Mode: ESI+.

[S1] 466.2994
81.0701  42 C6H9+
95.0856  41 C7H11+
107.0855  26 C8H11+
109.1012  27 C8H13+
121.1012  27
126.0220  100 C2H8NO3S+
135.1168  29 C10H15+
149.1326  25 C11H17+
161.1326  24 C12H17+
466.3008  34 C26H44NO4S+ (precursor)
Annotation: Likely Taurolithocholic acid, CC(CCC(=O)NCCS(=O)(=O)O)C1CCC2C3CCC4CC(O)CCC4(C)C3CCC12C or a close isomer (C26H45NO5S, [M+H-H2O]+). This scan alone may not settle the call. Confidence 0.86. Eluted at 186 s.
Chance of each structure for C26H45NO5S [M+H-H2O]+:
  Taurolithocholic acid, CC(CCC(=O)NCCS(=O)(=O)O)C1CCC2C3CCC4CC(O)CCC4(C)C3CCC12C 0.15
  CC(CCC(=O)NCCS(=O)(=O)O)C1CCC2C3CCC4CC(O)CCC4(C)C3CC(C)C12 0.04
  CC1CCC2(C)C(C1)CC(O)C1C3CCC(C(C)CCC(=O)NCCS(=O)(=O)O)C3CCC12 0.04
  something else 0.77

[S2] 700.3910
60.0449  14 C2H6NO+
84.0446  13 C4H6NO+
96.0444  8 C5H6NO+
98.0601  8 C5H8NO+
126.0550  63 C6H8NO2+
138.0550  48 C7H8NO2+
144.0656  50 C6H10NO3+
168.0656  17 C8H10NO3+
186.0761  64 C8H12NO4+
204.0868  100 C8H14NO5+
Annotation: Ion formula probably C35H58NO13+. Confidence 0.66. Eluted at 186 s.

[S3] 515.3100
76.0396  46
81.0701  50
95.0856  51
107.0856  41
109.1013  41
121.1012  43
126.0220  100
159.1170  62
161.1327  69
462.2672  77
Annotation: Small ions: 161.1327 C12H17+, 159.1170 C12H15+, 109.1013 C8H13+, 107.0856 C8H11+, 95.0856 C7H11+, 81.0701 C6H9+, 76.0396 C2H6NO2+. No formula scored well. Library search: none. Eluted at 187 s.

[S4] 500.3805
57.0340  7 C3H5O+
59.0496  100 C3H7O+
81.0700  5 C6H9+
95.0856  5 C7H11+
109.1013  4 C8H13+
117.0911  36 C6H13O2+
133.1012  4 C10H13+
175.1333  12 C9H19O3+
233.1744  4 C12H25O4+
Annotation: [M+NH4]+ of C24H50O9; best candidate, uncertain: PPG (8), CC(O)COC(C)COC(C)COC(C)COC(C)COC(C)COC(C)COC(C)CO. Likely class: Organooxygen compounds. Confidence 0.69. Eluted at 187 s.
Chance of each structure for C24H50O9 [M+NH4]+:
  PPG (8), CC(O)COC(C)COC(C)COC(C)COC(C)COC(C)COC(C)COC(C)CO 0.69
  CC(O)COC(C)COC(C)COC(C)COCC(C)OCC(C)OCC(C)OCC(C)O 0.06
  something else 0.25

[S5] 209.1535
71.0495  45 C4H7O+
84.9599  99
93.0700  33 C7H9+
99.0441  72 C5H7O2+
123.0805  100 C8H11O+ (C5H10O lost)
133.1012  57 C10H13+ (C3H8O2 lost)
143.9968  42
151.1119  67 C10H15O+ (C3H6O lost)
173.1326  29 C13H17+ (2 H2O lost)
209.1534  35 C13H21O2+ (precursor)
Annotation: C13H21O2+; most likely C13H20O2 as [M+H]+. No structure assigned. Confidence 0.77. Eluted at 188 s.
Chance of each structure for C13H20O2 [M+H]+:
  CC(=O)C=CC12OC1(C)CCCC2(C)C 0.11
  3,5,5-trimethyl-4-(3-oxobutyl)cyclohex-2-en-1-one, CC(=O)CCC1C(C)=CC(=O)CC1(C)C 0.09
  something else 0.80

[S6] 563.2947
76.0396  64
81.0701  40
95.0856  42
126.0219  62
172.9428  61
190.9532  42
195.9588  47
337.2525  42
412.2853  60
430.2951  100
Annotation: Small ions: 95.0856 C7H11+, 81.0701 C6H9+, 76.0396 C2H6NO2+. No formula scored well. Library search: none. Eluted at 188 s.

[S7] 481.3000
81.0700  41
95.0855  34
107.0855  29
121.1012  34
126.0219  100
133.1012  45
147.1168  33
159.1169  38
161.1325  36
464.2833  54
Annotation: Small ions: 161.1325 C12H17+, 159.1169 C12H15+, 147.1168 C11H15+, 133.1012 C10H13+, 107.0855 C8H11+, 95.0855 C7H11+, 81.0700 C6H9+. No formula scored well. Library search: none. Eluted at 189 s.

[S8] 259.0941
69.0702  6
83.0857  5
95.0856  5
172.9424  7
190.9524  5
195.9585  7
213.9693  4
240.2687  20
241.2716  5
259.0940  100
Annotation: C13H16NaO4+; most likely C13H16O4 as [M+Na]+. No structure assigned. Eluted at 189 s.

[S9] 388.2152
81.0701  21 C6H9+
114.0551  49 C5H8NO2+
125.0962  26 C8H13O+
142.0500  22 C6H8NO3+
160.0606  100 C6H10NO4+
189.1124  20 C9H17O4+
235.1518  20 C15H23S+
310.1832  44 C17H28NO2S+ (C2H6O3 lost)
324.1989  49 C18H30NO2S+ (CH2O2 + H2O lost)
370.2049  24 C19H32NO4S+ (H2O lost)
Annotation: Ion formula probably C19H34NO5S+. Another ion of the same compound would help confirm this. Confidence 0.59. Eluted at 190 s.

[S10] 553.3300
81.0700  66 C6H9+
93.0700  58 C7H9+
95.0855  100 C7H11+
107.0856  77 C8H11+
109.1012  68 C8H13+
119.0856  48 C9H11+
121.1013  64
133.1012  51 C10H13+
145.1011  48 C11H13+
147.1169  52 C11H15+
Annotation: Ion formula probably C29H49N2O6S+. This scan alone may not settle the call. Confidence 0.62. Eluted at 191 s.

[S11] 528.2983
81.0701  22 C6H9+
95.0856  26 C7H11+
107.0856  23 C8H11+
133.1012  42 C10H13+
145.1012  22 C11H13+
157.1012  27 C12H13+
159.1170  26 C12H15+
253.1951  53 C19H25+
395.2946  100
396.2981  32
Annotation: Ion formula probably C27H46NO7S+. Another ion of the same compound would help confirm this. Confidence 0.69. Eluted at 191 s.

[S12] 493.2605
81.0701  49 C6H9+
95.0855  47 C7H11+
131.0855  42 C10H11+
133.1012  76 C10H13+
145.1012  52 C11H13+
157.1013  90 C12H13+
159.1170  46 C12H15+
175.1117  46 C12H15O+
253.1948  41 C19H25+
395.2946  100 C27H39O2+ (H2O4S lost)
Annotation: Ion formula probably C27H41O6S+. Another ion of the same compound would help confirm this. Confidence 0.63. Eluted at 192 s.

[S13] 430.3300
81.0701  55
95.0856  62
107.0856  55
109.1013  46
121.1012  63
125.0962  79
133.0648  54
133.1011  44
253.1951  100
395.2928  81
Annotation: Losses from the precursor: H2O + NH3 to 395.2928. Ranked ion formulas (unconfirmed): C27H44NO3+ 0.64. Assuming C27H44NO3+: main product ions: 395.2928 C27H39O2+, 253.1951 C19H25+, 133.1011 C10H13+, 133.0648 C9H9O+, 125.0962 C8H13O+, 109.1013 C8H13+, 107.0856 C8H11+, 95.0856 C7H11+, 81.0701 C6H9+. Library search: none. Eluted at 193 s.

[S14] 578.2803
81.0701  18 C6H9+
95.0492  80 C6H7O+
117.0699  24 C9H9+
131.0856  20 C10H11+
143.0856  97 C11H11+
159.1170  36 C12H15+
183.1169  25 C14H15+
201.1274  100 C14H17O+
202.1308  15
261.1483  20 C16H21O3+
Annotation: C26H44NO13+; most likely C26H40O13 as [M+NH4]+. No structure assigned. Confidence 0.88. Eluted at 193 s.

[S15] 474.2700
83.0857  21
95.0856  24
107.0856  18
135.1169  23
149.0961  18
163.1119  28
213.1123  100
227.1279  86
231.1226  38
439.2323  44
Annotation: Losses from the precursor: H2O + NH3 to 439.2323. Ranked ion formulas (unconfirmed): C23H40NO9+ 0.60. If right, neutral C23H36O9, [M+NH4]+. Assuming C23H40NO9+: main product ions: 439.2323 C23H35O8+, 231.1226 C11H19O5+, 227.1279 C12H19O4+, 213.1123 C11H17O4+, 163.1119 C11H15O+, 149.0961 C10H13O+, 135.1169 C10H15+, 107.0856 C8H11+, 95.0856 C7H11+, 83.0857 C6H11+. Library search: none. Eluted at 193 s.

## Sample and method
Species: Homo sapiens
Acquired on: Q Exactive
Method: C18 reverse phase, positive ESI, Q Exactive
Material: feces
Extract: ethanol-water (9:1)
